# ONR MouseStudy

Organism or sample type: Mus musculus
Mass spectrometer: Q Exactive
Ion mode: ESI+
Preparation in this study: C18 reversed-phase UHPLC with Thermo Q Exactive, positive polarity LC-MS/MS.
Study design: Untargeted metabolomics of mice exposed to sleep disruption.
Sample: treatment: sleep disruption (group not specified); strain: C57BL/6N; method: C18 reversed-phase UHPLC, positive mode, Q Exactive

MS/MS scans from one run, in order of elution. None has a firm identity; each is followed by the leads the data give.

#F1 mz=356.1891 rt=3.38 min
67.0547: 0.011; 69.0702: 0.011; 81.0700: 0.024; 85.0285: 0.037; 93.0699: 0.014; 95.0492: 0.018; 95.0855: 0.021; 105.0699: 0.011
107.0855: 0.019; 109.0647: 0.013; 109.1012: 0.017; 119.0853: 0.013; 121.1012: 0.018; 123.1167: 0.011; 133.1010: 0.014; 135.1166: 0.015
137.0959: 0.011; 147.1170: 0.012; 217.1589: 0.630 = C15H21O+; 218.1622: 0.109; 235.1693: 1.000 = C15H23O2+; 236.1725: 0.177
ID: Ion formula probably C18H30NO4S+.

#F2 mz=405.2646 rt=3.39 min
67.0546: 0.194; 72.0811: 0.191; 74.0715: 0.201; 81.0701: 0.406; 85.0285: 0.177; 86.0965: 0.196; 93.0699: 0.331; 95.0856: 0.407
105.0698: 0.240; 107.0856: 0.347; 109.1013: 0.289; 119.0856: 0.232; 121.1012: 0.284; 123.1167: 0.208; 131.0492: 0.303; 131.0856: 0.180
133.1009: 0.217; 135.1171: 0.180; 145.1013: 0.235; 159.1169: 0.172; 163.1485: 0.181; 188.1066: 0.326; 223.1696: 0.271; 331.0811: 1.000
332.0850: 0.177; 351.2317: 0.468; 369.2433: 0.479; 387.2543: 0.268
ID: Mass differences fit H2O to 387.2543, 2 H2O to 369.2433, 3 H2O to 351.2317. Low-mass fragments fit 163.1485 C12H19+, 159.1169 C12H15+, 145.1013 C11H13+, 135.1171 C10H15+, 133.1009 C10H13+, 131.0856 C10H11+, 123.1167 C9H15+, 119.0856 C9H11+, 109.1013 C8H13+, 107.0856 C8H11+, 105.0698 C8H9+, 95.0856 C7H11+, 93.0699 C7H9+, 86.0965 C5H12N+, 85.0285 C4H5O2+, 81.0701 C6H9+, 74.0715 C2H8N3+, 72.0811 C4H10N+, 67.0546 C5H7+.

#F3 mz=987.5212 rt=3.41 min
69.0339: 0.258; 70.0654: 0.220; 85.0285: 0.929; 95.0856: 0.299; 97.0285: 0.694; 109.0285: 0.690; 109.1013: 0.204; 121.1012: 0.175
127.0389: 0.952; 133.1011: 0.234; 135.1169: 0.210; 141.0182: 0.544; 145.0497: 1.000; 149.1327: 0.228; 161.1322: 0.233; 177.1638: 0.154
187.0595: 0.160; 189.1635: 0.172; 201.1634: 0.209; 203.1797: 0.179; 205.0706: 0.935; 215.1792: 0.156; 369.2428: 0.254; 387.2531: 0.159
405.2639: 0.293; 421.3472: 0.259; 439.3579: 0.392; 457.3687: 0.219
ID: Low-mass fragments fit 161.1322 C12H17+, 149.1327 C11H17+, 135.1169 C10H15+, 133.1011 C10H13+, 109.1013 C8H13+, 95.0856 C7H11+, 85.0285 C4H5O2+, 70.0654 C4H8N+, 69.0339 C4H5O+.

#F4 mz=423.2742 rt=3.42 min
60.0813: 0.224; 81.0701: 0.350 = C6H9+; 85.0286: 1.000 = C4H5O2+; 93.0699: 0.211 = C7H9+; 95.0856: 0.390 = C7H11+; 107.0856: 0.263 = C8H11+; 109.0648: 0.175 = C7H9O+; 109.1013: 0.238 = C8H13+
121.1011: 0.270; 123.0440: 0.466 = C7H7O2+; 131.0858: 0.173 = C10H11+; 133.1013: 0.253 = C10H13+; 135.1168: 0.260 = C10H15+; 145.1013: 0.217 = C11H13+; 147.1167: 0.307 = C11H15+; 157.1014: 0.257 = C12H13+
159.1171: 0.290 = C12H15+; 161.1324: 0.185 = C12H17+; 169.0859: 0.325 = C9H13O3+; 263.1637: 0.334 = C16H23O3+; 309.2207: 0.175 = C22H29O+; 333.2207: 0.217 = C24H29O+; 351.2325: 0.806 = C24H31O2+; 352.2355: 0.260
369.2426: 0.634 = C24H33O3+; 370.2454: 0.185; 387.2529: 0.269 = C24H35O4+; 405.2642: 0.416 = C24H37O5+
ID: Ion formula C24H39O6+; adduct and structure open. A better scan would help confirm this.

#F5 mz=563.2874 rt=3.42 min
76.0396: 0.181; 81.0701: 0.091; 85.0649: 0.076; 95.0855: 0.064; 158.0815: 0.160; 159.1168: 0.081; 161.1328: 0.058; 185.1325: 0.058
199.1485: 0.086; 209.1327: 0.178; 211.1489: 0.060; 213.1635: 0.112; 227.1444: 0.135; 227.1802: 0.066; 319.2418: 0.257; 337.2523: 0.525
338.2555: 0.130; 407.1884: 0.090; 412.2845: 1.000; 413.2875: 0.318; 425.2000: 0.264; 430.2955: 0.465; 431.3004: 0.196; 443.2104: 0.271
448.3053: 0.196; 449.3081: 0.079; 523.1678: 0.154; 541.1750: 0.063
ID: Low-mass fragments fit 161.1328 C12H17+, 159.1168 C12H15+, 95.0855 C7H11+, 81.0701 C6H9+, 76.0396 C2H6NO2+.

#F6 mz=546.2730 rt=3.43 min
76.0396: 0.259 = C2H6NO2+; 81.0701: 0.116 = C6H9+; 84.0810: 0.084 = C5H10N+; 85.0286: 0.230 = C4H5O2+; 86.0965: 0.084 = C5H12N+; 95.0855: 0.111 = C7H11+; 107.0856: 0.148 = C8H11+; 109.1011: 0.125 = C8H13+
119.0854: 0.080 = C9H11+; 121.1012: 0.105; 122.0270: 0.088 = C3H8NO2S+; 133.1013: 0.085 = C10H13+; 145.1012: 0.082 = C11H13+; 158.0813: 0.191 = C7H12NO3+; 159.1170: 0.120 = C12H15+; 199.1482: 0.139 = C15H19+
209.1326: 0.236 = C16H17+; 213.1647: 0.148 = C16H21+; 227.1434: 0.141 = C16H19O+; 227.1788: 0.094 = C17H23+; 241.1948: 0.084 = C18H25+; 319.2420: 0.278 = C24H31+; 320.2463: 0.095; 337.2519: 0.562 = C24H33O+
338.2547: 0.157; 412.2848: 1.000 = C23H40O6+•; 413.2872: 0.294; 430.2946: 0.215
ID: Tentatively CC(CCC(=O)NCC(=O)O)C1CCC2C3C(O)CC4CC(OS(=O)(=O)O)CCC4(C)C3CC(O)C12C or a related isomer (C26H43NO9S, [M+H]+).
Possible structures for C26H43NO9S [M+H]+ (probability): CC(CCC(=O)NCC(=O)O)C1CCC2C3C(O)CC4CC(OS(=O)(=O)O)CCC4(C)C3CC(O)C12C: 0.20; CC(CCC(=O)NCC(=O)O)C1CCC2C3C(OS(=O)(=O)O)CC4CC(O)CCC4(C)C3CC(O)C12C: 0.06; not listed: 0.74

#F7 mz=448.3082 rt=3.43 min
67.0546: 0.134 = C5H7+; 76.0396: 0.257 = C2H6NO2+; 81.0701: 0.312 = C6H9+; 93.0699: 0.168 = C7H9+; 95.0856: 0.289 = C7H11+; 105.0699: 0.161 = C8H9+; 107.0856: 0.193 = C8H11+; 109.1011: 0.202 = C8H13+
119.0855: 0.153 = C9H11+; 121.1010: 0.196; 133.1010: 0.195 = C10H13+; 134.0270: 0.137; 135.1167: 0.150 = C10H15+; 136.0618: 1.000; 145.1012: 0.156 = C11H13+; 147.1167: 0.132 = C11H15+
157.1009: 0.140 = C12H13+; 158.0810: 0.170 = C7H12NO3+; 159.1169: 0.219 = C12H15+; 199.1480: 0.136 = C15H19+; 209.1329: 0.238 = C16H17+; 213.1636: 0.157 = C16H21+; 227.1446: 0.140 = C16H19O+; 319.2414: 0.314 = C24H31+
337.2524: 0.517 = C24H33O+; 338.2551: 0.160; 412.2849: 0.613 = C26H38NO3+; 413.2895: 0.218
ID: Ion formula probably C26H42NO5+. A better scan would help confirm this.

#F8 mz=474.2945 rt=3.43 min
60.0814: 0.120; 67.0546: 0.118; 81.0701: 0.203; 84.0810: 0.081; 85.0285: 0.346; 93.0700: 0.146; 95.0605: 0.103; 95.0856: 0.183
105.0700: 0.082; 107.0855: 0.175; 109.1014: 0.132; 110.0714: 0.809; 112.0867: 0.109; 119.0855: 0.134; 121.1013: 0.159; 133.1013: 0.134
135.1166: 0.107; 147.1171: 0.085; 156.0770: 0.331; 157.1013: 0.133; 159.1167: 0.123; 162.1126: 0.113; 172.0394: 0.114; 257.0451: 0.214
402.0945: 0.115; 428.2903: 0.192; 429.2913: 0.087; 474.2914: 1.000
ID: Ranked ion formulas (unconfirmed): C26H40N3O5+ 0.22. Mass differences fit CH2O2 to 428.2903. Low-mass fragments fit 159.1167 C12H15+, 157.1013 C12H13+, 147.1171 C11H15+, 135.1166 C10H15+, 133.1013 C10H13+, 119.0855 C9H11+, 109.1014 C8H13+, 107.0855 C8H11+, 105.0700 C8H9+, 95.0856 C7H11+, 95.0605 C5H7N2+, 93.0700 C7H9+, 85.0285 C4H5O2+, 84.0810 C5H10N+, 81.0701 C6H9+, 67.0546 C5H7+, 60.0814 C3H10N+.
